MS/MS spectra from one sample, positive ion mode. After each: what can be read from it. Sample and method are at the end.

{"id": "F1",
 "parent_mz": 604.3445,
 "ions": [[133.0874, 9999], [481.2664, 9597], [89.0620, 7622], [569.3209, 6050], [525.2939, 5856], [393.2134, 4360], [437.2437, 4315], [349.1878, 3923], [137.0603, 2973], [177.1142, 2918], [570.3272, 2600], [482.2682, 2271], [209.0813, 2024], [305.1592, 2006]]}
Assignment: Ion formula probably C31H51NNaO9+. Another ion of the same compound would help confirm this. Confidence 0.58. Retention 4.7 min.
Fragment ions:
  349.1878 C16H29O8+

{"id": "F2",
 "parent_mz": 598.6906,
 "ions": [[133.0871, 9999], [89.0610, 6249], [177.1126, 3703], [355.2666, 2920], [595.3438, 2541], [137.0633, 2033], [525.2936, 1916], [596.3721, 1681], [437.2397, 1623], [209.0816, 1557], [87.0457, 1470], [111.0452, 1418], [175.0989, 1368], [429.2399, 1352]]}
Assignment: Fragments with one fitting formula: 89.0610 C4H9O2+, 87.0457 C4H7O2+. Commonly read as 89.0610 (polyethylene glycol unit), though other structures fit. Retention 4.7 min.

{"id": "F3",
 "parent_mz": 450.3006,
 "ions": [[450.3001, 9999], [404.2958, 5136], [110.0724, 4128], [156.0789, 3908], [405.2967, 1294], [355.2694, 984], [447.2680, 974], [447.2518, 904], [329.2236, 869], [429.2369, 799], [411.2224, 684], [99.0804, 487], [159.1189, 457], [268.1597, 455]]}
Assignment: Ion formula probably C24H40N3O5+. This scan alone may not settle the call. Confidence 0.74. Retention 4.8 min.
Fragment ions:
  450.3001 precursor
  329.2236 C20H29N2O2+
  110.0724 C5H8N3+
  99.0804 C6H11O+

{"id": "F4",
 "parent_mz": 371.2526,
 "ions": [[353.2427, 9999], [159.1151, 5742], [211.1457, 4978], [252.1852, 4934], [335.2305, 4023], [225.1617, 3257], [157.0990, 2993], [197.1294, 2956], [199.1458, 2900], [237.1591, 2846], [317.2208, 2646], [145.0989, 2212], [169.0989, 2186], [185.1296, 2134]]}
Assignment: Neutral losses: H2O to 353.2427, 2 H2O to 335.2305, 3 H2O to 317.2208. Retention 5.0 min.

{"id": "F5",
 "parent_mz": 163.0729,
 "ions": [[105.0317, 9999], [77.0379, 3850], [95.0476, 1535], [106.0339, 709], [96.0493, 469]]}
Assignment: No annotation. Retention 5.0 min.

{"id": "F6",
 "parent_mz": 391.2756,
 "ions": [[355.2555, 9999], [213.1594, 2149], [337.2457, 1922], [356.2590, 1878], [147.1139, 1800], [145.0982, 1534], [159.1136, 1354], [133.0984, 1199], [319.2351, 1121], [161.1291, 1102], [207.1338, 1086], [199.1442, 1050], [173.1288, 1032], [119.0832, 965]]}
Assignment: Neutral losses: 2 H2O to 355.2555, 3 H2O to 337.2457. Retention 5.0 min.

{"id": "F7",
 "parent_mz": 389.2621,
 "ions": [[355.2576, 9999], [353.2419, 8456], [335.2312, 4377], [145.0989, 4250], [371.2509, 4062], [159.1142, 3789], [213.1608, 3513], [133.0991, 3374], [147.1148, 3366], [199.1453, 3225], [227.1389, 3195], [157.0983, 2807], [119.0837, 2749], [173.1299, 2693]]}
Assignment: Tentative formulas, best first: C19H37N2O6+, score 0.16. Neutral losses: H2O to 371.2509, 2 H2O to 353.2419, 3 H2O to 335.2312. Retention 5.1 min.

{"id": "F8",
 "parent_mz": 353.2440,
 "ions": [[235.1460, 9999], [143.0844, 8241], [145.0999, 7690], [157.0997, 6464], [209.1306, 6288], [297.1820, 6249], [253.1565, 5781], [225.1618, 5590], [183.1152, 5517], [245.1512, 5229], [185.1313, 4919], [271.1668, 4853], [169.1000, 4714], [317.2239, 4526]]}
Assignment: Composition C24H33O2+; not identified further. This scan alone may not settle the call. Retention 5.4 min.

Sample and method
Source: Homo sapiens
Acquired on: maXis
Preparation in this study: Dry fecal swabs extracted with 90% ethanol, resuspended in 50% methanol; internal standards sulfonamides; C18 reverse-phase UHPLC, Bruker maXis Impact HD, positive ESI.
Sample metadata: material: feces (swab extract); method: C18 RP-UHPLC, positive ESI, Bruker maXis Impact HD; extract: 90% ethanol, resuspended in 50% methanol
Study: feeding study
Keywords: human, fecal, swab wash test
